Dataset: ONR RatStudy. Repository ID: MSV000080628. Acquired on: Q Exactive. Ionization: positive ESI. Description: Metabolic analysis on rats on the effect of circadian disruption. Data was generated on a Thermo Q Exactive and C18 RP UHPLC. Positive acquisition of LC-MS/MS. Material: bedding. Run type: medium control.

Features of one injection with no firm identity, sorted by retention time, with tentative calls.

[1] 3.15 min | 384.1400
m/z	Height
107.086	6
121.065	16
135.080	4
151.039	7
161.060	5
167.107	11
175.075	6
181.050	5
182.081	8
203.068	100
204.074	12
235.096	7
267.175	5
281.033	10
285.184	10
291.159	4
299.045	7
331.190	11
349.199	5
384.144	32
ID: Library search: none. Formula candidates: C16H22N3O8+ (score 0.11, explains 72%). Small ions: 107.086 C8H11+.

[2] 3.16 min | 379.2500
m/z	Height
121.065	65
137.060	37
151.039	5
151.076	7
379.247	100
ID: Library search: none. Formula candidates: C22H35O5+ (score 0.28, explains 89%); C19H39O5S+ (score 0.08, explains 81%).

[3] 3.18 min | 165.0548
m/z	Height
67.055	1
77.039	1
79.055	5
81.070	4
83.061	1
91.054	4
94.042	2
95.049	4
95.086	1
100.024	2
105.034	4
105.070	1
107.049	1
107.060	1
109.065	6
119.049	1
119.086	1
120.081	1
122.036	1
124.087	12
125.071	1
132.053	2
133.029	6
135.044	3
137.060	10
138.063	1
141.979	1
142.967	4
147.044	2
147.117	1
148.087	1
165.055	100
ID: Fragments: 137.060 C8H9O2+, 133.029 C8H5O2+, 109.065 C7H9O+, 79.055 C6H7+. Ion formula C9H9O3+; adduct and structure open. Possibly formed in the source. Estimated probability 1.00.

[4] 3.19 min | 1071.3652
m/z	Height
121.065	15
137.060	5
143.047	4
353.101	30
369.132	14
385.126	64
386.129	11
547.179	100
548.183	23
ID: Ion formula C50H64NaO24+; adduct and structure open. Another ion of the same compound would help confirm this.

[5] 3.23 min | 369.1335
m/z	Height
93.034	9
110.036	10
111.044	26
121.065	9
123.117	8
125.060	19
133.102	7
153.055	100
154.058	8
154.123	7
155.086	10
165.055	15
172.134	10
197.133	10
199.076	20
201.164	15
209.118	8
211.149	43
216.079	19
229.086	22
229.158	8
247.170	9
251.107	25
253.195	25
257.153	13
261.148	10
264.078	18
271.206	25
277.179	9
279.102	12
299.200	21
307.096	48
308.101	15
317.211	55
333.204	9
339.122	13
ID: Likely calcium adduct ion: CaC15H25N2O6+. Estimated probability 0.51.

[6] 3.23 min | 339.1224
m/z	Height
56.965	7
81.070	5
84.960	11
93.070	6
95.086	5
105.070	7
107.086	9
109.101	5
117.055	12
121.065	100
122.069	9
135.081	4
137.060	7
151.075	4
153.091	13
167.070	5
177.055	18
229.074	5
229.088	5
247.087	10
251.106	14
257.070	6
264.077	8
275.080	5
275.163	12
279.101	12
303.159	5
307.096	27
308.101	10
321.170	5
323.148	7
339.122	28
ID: Peaks explained: 307.096 C19H15O4+, 121.065 C8H9O+. Tentative composition C20H19O5+. Estimated probability 0.85.

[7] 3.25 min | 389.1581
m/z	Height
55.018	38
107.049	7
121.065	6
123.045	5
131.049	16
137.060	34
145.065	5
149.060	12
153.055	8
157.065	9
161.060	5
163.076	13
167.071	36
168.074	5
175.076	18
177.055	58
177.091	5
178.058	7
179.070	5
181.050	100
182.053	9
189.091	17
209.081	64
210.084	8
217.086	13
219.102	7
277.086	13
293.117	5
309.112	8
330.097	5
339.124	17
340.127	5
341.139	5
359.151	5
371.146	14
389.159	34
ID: Fragments: 209.081 C11H13O4+, 181.050 C9H9O4+, 177.055 C10H9O3+, 55.018 C3H3O+. Likely formula C21H24O7 ([M+H]+, ion C21H25O7+). Class: Furanoid lignans. Estimated probability 0.73.
Possible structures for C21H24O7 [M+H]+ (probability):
Medioresil, COc1cc(C2OCC3C(c4cc(OC)c(O)c(OC)c4)OCC23)ccc1O (0.12)
COc1cc(CC2COCC2C(=O)c2cc(OC)c(O)c(OC)c2)ccc1O (in silico) (0.11)
none of these (0.77)

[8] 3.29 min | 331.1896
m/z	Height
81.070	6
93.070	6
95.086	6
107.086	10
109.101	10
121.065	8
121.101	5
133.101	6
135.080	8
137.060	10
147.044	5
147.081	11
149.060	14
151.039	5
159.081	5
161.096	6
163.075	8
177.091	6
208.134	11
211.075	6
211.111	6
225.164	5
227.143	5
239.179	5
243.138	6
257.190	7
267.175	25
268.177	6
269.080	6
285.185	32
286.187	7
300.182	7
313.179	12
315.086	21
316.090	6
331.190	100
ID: Fragments: 285.185 C19H25O2+, 267.175 C19H23O+. Likely formula C20H26O4 ([M+H]+, ion C20H27O4+). Estimated probability 0.88.

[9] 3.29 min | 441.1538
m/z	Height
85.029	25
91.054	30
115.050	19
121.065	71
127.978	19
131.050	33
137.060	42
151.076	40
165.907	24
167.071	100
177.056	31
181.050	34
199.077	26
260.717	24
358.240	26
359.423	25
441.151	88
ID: Tentatively syringaresinol, COc1cc(C2OCC3C(c4cc(OC)c(O)c(OC)c4)OCC23)cc(OC)c1O (C22H26O8, [M+Na]+). Another ion of the same compound would help confirm this. Estimated probability 0.61.

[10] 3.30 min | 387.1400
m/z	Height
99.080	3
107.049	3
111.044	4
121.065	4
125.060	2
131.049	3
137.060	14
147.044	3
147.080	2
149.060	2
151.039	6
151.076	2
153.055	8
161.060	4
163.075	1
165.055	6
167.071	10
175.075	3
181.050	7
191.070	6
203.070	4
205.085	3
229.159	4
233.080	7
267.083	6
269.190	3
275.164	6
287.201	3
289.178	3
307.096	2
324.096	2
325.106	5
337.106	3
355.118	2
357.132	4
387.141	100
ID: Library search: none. Formula candidates: C19H24NaO7+ (score 0.16, explains 100%).

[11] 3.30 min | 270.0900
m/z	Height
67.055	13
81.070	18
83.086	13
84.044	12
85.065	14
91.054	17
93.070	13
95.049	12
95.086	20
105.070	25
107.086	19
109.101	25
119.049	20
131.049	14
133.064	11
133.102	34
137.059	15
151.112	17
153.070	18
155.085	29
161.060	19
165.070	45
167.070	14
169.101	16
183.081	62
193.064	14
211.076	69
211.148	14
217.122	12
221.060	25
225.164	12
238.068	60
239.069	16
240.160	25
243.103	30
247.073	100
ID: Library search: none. No formula scored well. Small ions: 155.085 C12H11+, 133.102 C10H13+, 109.101 C8H13+.

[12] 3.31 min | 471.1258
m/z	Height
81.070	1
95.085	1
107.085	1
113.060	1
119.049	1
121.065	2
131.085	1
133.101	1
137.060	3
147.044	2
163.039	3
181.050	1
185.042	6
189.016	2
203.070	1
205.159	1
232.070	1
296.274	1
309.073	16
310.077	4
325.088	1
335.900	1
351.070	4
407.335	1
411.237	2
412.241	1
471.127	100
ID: Tentatively Sakuranin, COc1cc2c(c(OC3OC(CO)C(O)C(O)C3O)c1)C(=O)CC(c1ccc(O)cc1)O2 or a related isomer (C22H24O10, [M+Na]+). Class: Flavonoids. Estimated probability 0.52.
Possible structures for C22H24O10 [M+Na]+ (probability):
Sakuranin, COc1cc2c(c(OC3OC(CO)C(O)C(O)C3O)c1)C(=O)CC(c1ccc(O)cc1)O2 (0.40)
COc1cc(O)c(C(=O)C=Cc2ccc(O)cc2)c(OC2OC(CO)C(O)C(O)C2O)c1 (0.04)
Cc1cc(OC2OC(CO)C(O)C(O)C2O)c2c(c1O)C(=O)CC(c1ccc(O)cc1)O2 (0.04)
none of these (0.52)

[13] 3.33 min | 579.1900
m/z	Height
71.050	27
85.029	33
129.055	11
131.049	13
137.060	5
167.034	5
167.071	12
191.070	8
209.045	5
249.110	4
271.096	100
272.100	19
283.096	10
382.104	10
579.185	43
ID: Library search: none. No formula scored well. Small ions: 85.029 C4H5O2+, 71.050 C4H7O+.

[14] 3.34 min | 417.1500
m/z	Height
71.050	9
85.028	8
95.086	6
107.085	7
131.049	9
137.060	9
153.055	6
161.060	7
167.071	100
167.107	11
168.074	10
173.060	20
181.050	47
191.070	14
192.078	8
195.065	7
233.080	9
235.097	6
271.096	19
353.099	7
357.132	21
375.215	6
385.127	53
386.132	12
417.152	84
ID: Likely formula C20H26O8 ([M+Na]+, ion C20H26NaO8+). This scan alone may not settle the call. Estimated probability 0.70.

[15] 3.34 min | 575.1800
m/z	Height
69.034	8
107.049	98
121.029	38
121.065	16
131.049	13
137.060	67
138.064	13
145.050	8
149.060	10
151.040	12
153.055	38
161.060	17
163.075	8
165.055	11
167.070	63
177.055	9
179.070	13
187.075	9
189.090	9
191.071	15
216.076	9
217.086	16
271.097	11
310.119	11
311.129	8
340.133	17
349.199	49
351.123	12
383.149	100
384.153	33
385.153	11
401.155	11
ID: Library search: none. No formula scored well. Small ions: 153.055 C8H9O3+, 121.065 C8H9O+, 69.034 C4H5O+.

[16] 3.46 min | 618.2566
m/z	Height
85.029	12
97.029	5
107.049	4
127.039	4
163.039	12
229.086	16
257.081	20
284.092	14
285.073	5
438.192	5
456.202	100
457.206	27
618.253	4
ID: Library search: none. No formula scored well. Neutral losses: C6H10O5 to 456.202. Small ions: 85.029 C4H5O2+.
